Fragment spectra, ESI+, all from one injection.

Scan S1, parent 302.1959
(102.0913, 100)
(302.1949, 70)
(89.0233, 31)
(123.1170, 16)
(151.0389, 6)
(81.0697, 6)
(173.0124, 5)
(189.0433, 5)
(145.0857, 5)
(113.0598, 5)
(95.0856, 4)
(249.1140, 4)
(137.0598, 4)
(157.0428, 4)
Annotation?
[M+H]+ of C15H27NO5; best candidate, uncertain: CC1(C)CC(OC(=O)CCC(=O)O)CC(C)(C)N1CCO. Estimated probability 0.60. Observed at 0.8 min.
Peaks: 302.1949 precursor; 151.0389 C8H7O3+; 145.0857 C7H13O3+; 123.1170 C9H15+; 113.0598 C6H9O2+; 102.0913 C5H12NO+; 95.0856 C7H11+; 89.0233 C3H5O3+; 81.0697 C6H9+
Ranked candidates for C15H27NO5 [M+H]+: 60% CC1(C)CC(OC(=O)CCC(=O)O)CC(C)(C)N1CCO; 5% CC1(C)CC(O)CC(C)(C)N1CCOC(=O)CCC(=O)O; 4% CCON1C(C)(C)CC(OC(=O)CCC(=O)O)CC1(C)C; 3% CC(O)N1C(C)(C)CC(OC(=O)CCC(=O)O)CC1(C)C; 28% none of these

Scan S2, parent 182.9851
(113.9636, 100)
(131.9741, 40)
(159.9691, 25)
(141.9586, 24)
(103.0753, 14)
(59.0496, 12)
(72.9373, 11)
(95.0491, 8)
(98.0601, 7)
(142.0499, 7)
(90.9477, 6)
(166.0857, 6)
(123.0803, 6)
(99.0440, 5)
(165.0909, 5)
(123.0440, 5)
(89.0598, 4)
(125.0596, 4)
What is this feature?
Likely inorganic or metal-containing ion. Estimated probability 0.80. Observed at 0.8 min.

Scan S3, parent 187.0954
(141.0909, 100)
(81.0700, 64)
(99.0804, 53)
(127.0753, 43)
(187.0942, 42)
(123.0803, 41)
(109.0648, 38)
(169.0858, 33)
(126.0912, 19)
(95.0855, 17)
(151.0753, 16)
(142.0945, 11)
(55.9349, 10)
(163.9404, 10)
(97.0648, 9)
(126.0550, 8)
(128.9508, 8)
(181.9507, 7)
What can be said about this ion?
C9H15O4+; most likely C9H14O4 as [M+H]+. No structure assigned. This scan alone may not settle the call. Estimated probability 0.81. Observed at 0.8 min.
Peaks: 169.0858 C9H13O3+ loss of H2O; 151.0753 C9H11O2+ loss of 2 H2O; 141.0909 C8H13O2+ loss of CH2O2; 127.0753 C7H11O2+ loss of C2H4O2; 123.0803 C8H11O+ loss of CH2O2 + H2O; 109.0648 C7H9O+ loss of C2H6O3; 99.0804 C6H11O+ loss of C3H4O3; 97.0648 C6H9O+ loss of C3H6O3; 95.0855 C7H11+ loss of C2H4O4; 81.0700 C6H9+

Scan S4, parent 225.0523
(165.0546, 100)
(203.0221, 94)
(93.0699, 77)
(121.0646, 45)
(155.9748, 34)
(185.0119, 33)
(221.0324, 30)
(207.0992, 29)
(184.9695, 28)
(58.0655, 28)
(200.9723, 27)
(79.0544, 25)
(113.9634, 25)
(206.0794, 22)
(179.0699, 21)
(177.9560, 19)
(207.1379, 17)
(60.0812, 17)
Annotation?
Tentative composition C9H14KO4+. Another ion of the same compound would help confirm this. Observed at 0.8 min.

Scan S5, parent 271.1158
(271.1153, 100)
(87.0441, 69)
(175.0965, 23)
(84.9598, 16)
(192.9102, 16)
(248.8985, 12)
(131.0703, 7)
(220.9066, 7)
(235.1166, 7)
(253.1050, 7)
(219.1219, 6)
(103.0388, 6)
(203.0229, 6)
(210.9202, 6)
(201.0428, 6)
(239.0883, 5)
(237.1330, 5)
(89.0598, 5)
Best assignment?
C11H20NaO6+; most likely C11H20O6 as [M+Na]+. No structure assigned. This scan alone may not settle the call. Estimated probability 0.81. Observed at 0.8 min.
Peaks: 271.1153 precursor; 253.1050 C11H18NaO5+ loss of H2O; 239.0883 C10H16NaO5+ loss of CH4O; 235.1166 C10H19O6+ loss of CHNa; 219.1219 C10H19O5+ loss of CHNaO; 175.0965 C8H15O4+ loss of C3H5NaO2; 131.0703 C6H11O3+; 103.0388 C4H7O3+; 89.0598 C4H9O2+; 87.0441 C4H7O2+

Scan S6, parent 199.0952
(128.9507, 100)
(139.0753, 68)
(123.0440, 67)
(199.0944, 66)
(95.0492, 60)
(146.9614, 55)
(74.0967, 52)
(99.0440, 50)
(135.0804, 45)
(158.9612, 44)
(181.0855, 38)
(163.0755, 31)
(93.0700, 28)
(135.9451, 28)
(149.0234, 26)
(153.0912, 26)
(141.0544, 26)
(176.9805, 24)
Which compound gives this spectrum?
Neutral losses: H2O to 181.0855, C2H4O2 to 139.0753, CH2O2 + H2O to 135.0804. Small ions: 93.0700 C7H9+. Observed at 0.8 min.

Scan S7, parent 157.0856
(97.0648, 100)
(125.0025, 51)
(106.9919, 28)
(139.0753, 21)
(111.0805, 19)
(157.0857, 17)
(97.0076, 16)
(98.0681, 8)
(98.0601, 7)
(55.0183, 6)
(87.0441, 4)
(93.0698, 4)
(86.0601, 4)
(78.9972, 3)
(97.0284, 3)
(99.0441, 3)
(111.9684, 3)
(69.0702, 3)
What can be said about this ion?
C8H13O3+; most likely C8H12O3 as [M+H]+. No structure assigned. Estimated probability 0.86. Observed at 0.9 min.
Peaks: 157.0857 precursor; 139.0753 C8H11O2+ loss of H2O; 111.0805 C7H11O+ loss of CH2O2; 97.0648 C6H9O+ loss of C2H4O2; 93.0698 C7H9+ loss of CH2O2 + H2O; 87.0441 C4H7O2+ loss of C4H6O; 55.0183 C3H3O+
Ranked candidates for C8H12O3 [M+H]+: 14% 6-(2-oxopropyl)oxan-2-one, CC(=O)CC1CCCC(=O)O1; 8% 5-butanoyloxolan-2-one, CCCC(=O)C1CCC(=O)O1; 4% 3-(3-oxobutyl)oxolan-2-one, CC(=O)CCC1CCOC1=O; 74% none of these

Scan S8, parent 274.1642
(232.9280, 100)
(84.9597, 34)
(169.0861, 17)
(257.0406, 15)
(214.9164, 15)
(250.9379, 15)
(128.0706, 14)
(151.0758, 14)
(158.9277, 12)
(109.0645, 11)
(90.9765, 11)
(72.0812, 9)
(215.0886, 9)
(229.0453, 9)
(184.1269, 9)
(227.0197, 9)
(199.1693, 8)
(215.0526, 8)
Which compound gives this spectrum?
Small ions: 72.0812 C4H10N+. Observed at 0.9 min.

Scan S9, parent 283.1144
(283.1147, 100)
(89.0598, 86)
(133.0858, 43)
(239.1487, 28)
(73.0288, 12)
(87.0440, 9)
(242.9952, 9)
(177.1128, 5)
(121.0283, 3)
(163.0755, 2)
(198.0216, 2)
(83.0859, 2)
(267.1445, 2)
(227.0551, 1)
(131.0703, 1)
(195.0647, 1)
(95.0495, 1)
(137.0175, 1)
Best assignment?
Tentative composition C12H20NaO6+. Estimated probability 0.52. Observed at 0.9 min.
Peaks: 283.1147 precursor; 177.1128 C8H17O4+; 133.0858 C6H13O3+; 121.0283 C7H5O2+; 89.0598 C4H9O2+; 87.0440 C4H7O2+; 73.0288 C3H5O2+

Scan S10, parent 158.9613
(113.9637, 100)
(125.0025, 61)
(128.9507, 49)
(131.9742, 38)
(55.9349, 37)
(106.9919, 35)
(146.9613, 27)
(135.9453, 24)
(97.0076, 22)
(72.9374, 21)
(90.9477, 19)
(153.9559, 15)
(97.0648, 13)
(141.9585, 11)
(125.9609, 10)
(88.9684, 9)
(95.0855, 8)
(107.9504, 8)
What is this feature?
Likely inorganic or metal-containing ion. Estimated probability 0.80. Observed at 0.9 min.

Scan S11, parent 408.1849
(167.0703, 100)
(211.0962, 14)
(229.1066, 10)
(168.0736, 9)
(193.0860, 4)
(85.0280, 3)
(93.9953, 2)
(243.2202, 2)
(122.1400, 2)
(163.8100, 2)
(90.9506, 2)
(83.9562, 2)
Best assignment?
Tentatively COc1cc(CC(O)CO)cc(OC)c1OC1OC(CO)C(O)C(O)C1O or a related isomer (C17H26O10, [M+NH4]+). Estimated probability 0.53. Observed at 0.9 min.
Peaks: 229.1066 C11H17O5+; 211.0962 C11H15O4+; 167.0703 C9H11O3+
Ranked candidates for C17H26O10 [M+NH4]+: 53% COc1cc(CC(O)CO)cc(OC)c1OC1OC(CO)C(O)C(O)C1O; 10% Todatriol glucoside, COc1cc(CC(O)COC2OC(CO)C(O)C(O)C2O)cc(O)c1OC; 6% COc1cc(CC(O)COC2OC(CO)C(O)C(O)C2O)cc(OC)c1O; 31% none of these

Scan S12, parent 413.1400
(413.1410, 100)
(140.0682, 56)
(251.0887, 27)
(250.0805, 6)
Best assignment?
Ion formula C17H26NaO10+; adduct and structure open. This scan alone may not settle the call. Observed at 0.9 min.

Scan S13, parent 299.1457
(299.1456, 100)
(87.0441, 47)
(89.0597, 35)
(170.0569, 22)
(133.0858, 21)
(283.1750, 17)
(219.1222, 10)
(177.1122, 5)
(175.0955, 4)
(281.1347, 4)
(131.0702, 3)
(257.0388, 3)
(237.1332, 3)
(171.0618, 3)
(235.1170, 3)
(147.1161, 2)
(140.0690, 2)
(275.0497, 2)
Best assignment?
Tentative composition C13H24NaO6+. This scan alone may not settle the call. Estimated probability 0.67. Observed at 0.9 min.
Peaks: 299.1456 precursor; 281.1347 C13H22NaO5+ loss of H2O; 237.1332 C10H21O6+ loss of C3H3Na; 235.1170 C10H19O6+ loss of C3H5Na; 219.1222 C10H19O5+ loss of C3H5NaO; 177.1122 C8H17O4+; 175.0955 C8H15O4+; 147.1161 C11H15+; 133.0858 C6H13O3+; 131.0702 C6H11O3+; 89.0597 C4H9O2+; 87.0441 C4H7O2+

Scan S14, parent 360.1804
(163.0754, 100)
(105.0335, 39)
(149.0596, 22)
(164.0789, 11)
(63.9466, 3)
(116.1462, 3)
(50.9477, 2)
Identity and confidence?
[M+NH4]+ of C20H22O5; best candidate, uncertain: Di(propylene glycol) dibenzoate, CC(COCC(C)OC(=O)c1ccccc1)OC(=O)c1ccccc1. Class: Benzene and substituted derivatives. Estimated probability 0.62. Observed at 0.9 min.
Peaks: 163.0754 C10H11O2+; 149.0596 C9H9O2+; 105.0335 C7H5O+
Ranked candidates for C20H22O5 [M+NH4]+: 62% Di(propylene glycol) dibenzoate, CC(COCC(C)OC(=O)c1ccccc1)OC(=O)c1ccccc1; 14% 2-(2-benzoyloxypropoxy)propyl benzoate, CC(COC(=O)c1ccccc1)OCC(C)OC(=O)c1ccccc1; 6% 2-(1-benzoyloxypropan-2-yloxy)propyl benzoate, CC(COC(=O)c1ccccc1)OC(C)COC(=O)c1ccccc1; 4% 3-(3-benzoyloxypropoxy)propyl benzoate, O=C(OCCCOCCCOC(=O)c1ccccc1)c1ccccc1; 14% none of these

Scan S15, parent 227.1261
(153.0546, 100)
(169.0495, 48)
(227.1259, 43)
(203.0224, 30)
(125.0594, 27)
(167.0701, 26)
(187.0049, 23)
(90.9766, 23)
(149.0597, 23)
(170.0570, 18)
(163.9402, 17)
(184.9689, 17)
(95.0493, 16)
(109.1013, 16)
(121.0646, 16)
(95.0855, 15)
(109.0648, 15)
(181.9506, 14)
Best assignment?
Tentative composition C12H19O4+. This scan alone may not settle the call. Estimated probability 0.68. Observed at 0.9 min.
Peaks: 227.1259 precursor; 170.0570 C8H10O4+•; 169.0495 C8H9O4+ loss of C4H10; 167.0701 C9H11O3+ loss of C3H8O; 153.0546 C8H9O3+ loss of C4H10O; 149.0597 C9H9O2+ loss of C3H10O2; 125.0594 C7H9O2+; 121.0646 C8H9O+; 109.1013 C8H13+; 109.0648 C7H9O+; 95.0855 C7H11+; 95.0493 C6H7O+

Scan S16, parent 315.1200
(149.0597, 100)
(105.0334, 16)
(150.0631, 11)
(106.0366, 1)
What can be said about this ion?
[M+H]+ of C18H18O5, probably Diethylene glycol dibenzoate, O=C(OCCOCCOC(=O)c1ccccc1)c1ccccc1. Estimated probability 0.84. Observed at 0.9 min.
Peaks: 149.0597 C9H9O2+; 105.0334 C7H5O+ benzoyl
Ranked candidates for C18H18O5 [M+H]+: 84% Diethylene glycol dibenzoate, O=C(OCCOCCOC(=O)c1ccccc1)c1ccccc1; 16% none of these

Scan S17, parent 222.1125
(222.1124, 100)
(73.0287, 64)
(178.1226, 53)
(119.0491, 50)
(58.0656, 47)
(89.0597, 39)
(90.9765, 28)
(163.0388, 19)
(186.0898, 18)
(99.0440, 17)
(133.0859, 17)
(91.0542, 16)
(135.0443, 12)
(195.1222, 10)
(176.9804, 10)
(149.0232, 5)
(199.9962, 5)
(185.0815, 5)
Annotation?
Tentative composition C12H16NO3+. Estimated probability 0.61. Observed at 0.9 min.
Peaks: 222.1124 precursor; 178.1226 C11H16NO+ loss of CO2; 163.0388 C9H7O3+ loss of C3H9N; 149.0232 C8H5O3+ loss of C4H11N; 135.0443 C8H7O2+ loss of C4H9NO; 119.0491 C8H7O+; 99.0440 C5H7O2+; 91.0542 C7H7+; 73.0287 C3H5O2+; 58.0656 C3H8N+

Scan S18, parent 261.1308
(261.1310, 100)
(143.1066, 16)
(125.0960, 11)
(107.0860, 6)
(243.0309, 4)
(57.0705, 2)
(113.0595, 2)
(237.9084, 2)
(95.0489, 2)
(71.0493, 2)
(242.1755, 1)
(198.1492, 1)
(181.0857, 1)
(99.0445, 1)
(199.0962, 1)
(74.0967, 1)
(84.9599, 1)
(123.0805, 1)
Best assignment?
Tentatively pentaethylene glycol, OCCOCCOCCOCCOCCO or a related isomer (C10H22O6, [M+Na]+). Another ion of the same compound would help confirm this. Estimated probability 0.57. Observed at 0.9 min.
Peaks: 261.1310 precursor; 143.1066 C8H15O2+; 125.0960 C8H13O+; 123.0805 C8H11O+; 113.0595 C6H9O2+; 107.0860 C8H11+; 99.0445 C5H7O2+; 95.0489 C6H7O+; 71.0493 C4H7O+; 57.0705 C4H9+

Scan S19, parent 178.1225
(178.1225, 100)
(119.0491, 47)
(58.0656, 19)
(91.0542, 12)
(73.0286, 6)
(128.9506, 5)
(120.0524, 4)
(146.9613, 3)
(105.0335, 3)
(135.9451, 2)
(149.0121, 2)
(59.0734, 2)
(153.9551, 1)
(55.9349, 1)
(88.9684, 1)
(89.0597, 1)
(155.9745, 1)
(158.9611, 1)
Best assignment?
C11H16NO+; most likely C11H16NO as [M]+. No structure assigned. Estimated probability 0.84. Observed at 0.9 min.
Peaks: 178.1225 precursor; 119.0491 C8H7O+ loss of C3H9N; 105.0335 C7H5O+ loss of C4H11N; 91.0542 C7H7+ loss of C4H9NO; 58.0656 C3H8N+
Ranked candidates for C11H16NO [M]+: 52% trimethyl(phenacyl)azanium, C[N+](C)(C)CC(=O)c1ccccc1; 48% none of these

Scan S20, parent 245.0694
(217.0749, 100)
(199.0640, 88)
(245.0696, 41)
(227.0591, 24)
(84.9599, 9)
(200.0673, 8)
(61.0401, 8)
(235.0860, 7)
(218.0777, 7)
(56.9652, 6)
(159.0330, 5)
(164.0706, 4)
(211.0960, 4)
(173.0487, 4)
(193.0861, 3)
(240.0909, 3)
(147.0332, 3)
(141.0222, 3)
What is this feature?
Likely metal adduct ion. Estimated probability 0.85. Observed at 1.0 min.

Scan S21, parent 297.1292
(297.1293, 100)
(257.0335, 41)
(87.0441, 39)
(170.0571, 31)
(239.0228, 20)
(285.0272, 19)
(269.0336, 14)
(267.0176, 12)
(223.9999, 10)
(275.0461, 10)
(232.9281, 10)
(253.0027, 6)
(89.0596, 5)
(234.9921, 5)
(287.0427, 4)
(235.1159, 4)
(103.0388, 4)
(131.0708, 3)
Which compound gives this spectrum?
Small ions: 131.0708 C6H11O3+, 103.0388 C4H7O3+, 89.0596 C4H9O2+, 87.0441 C4H7O2+. Observed at 1.0 min.

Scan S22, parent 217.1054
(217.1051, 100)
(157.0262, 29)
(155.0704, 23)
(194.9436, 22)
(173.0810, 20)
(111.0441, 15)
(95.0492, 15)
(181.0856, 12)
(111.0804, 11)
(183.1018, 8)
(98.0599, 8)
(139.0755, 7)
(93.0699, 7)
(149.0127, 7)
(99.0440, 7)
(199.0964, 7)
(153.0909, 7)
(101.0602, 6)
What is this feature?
Neutral losses: 2 H2O to 181.0856. Small ions: 93.0699 C7H9+. Observed at 1.0 min.

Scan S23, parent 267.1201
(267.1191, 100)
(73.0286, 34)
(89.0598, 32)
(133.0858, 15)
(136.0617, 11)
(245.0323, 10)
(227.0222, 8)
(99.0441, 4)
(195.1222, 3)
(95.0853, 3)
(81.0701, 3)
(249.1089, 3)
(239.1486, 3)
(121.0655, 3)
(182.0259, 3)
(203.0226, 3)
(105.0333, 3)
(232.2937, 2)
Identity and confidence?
C12H20NaO5+; most likely C12H20O5 as [M+Na]+. No structure assigned. This scan alone may not settle the call. Estimated probability 0.77. Observed at 1.0 min.
Peaks: 267.1191 precursor; 249.1089 C12H18NaO4+ loss of H2O; 195.1222 C8H19O5+ loss of C4HNa; 133.0858 C6H13O3+; 121.0655 C8H9O+; 105.0333 C7H5O+; 99.0441 C5H7O2+; 95.0853 C7H11+; 89.0598 C4H9O2+; 81.0701 C6H9+; 73.0286 C3H5O2+

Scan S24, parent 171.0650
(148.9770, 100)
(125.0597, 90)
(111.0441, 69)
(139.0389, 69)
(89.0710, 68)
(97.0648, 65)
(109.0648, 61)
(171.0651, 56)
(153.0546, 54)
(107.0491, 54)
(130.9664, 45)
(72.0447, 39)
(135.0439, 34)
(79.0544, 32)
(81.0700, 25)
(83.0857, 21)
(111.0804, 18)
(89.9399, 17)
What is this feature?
C8H11O4+; most likely C8H10O4 as [M+H]+. No structure assigned. Estimated probability 0.96. Observed at 1.0 min.
Peaks: 171.0651 precursor; 153.0546 C8H9O3+ loss of H2O; 139.0389 C7H7O3+ loss of CH4O; 135.0439 C8H7O2+ loss of 2 H2O; 125.0597 C7H9O2+ loss of CH2O2; 111.0441 C6H7O2+ loss of C2H4O2; 109.0648 C7H9O+ loss of CH2O3; 107.0491 C7H7O+ loss of CH2O2 + H2O; 97.0648 C6H9O+ loss of C2H2O3; 83.0857 C6H11+ loss of C2O4; 81.0700 C6H9+ loss of C2H2O4; 79.0544 C6H7+ loss of C2H4O4

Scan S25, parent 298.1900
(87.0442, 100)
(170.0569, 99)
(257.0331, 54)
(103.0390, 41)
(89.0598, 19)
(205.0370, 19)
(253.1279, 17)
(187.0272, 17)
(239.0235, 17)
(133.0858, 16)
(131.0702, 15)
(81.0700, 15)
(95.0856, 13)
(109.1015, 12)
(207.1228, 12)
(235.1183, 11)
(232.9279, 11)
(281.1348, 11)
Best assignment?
Small ions: 109.1015 C8H13+, 95.0856 C7H11+, 89.0598 C4H9O2+, 87.0442 C4H7O2+, 81.0700 C6H9+. Possible markers: 89.0598 (polyethylene glycol unit). Observed at 1.0 min.

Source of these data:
Organism or sample type: Homo sapiens
Acquired on: Q Exactive
Time: day 1
Method: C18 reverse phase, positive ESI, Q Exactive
Material: oral cavity swab
Extract: ethanol-water (9:1)
Keywords: SEED, untargeted metabolomics, fecal
Repository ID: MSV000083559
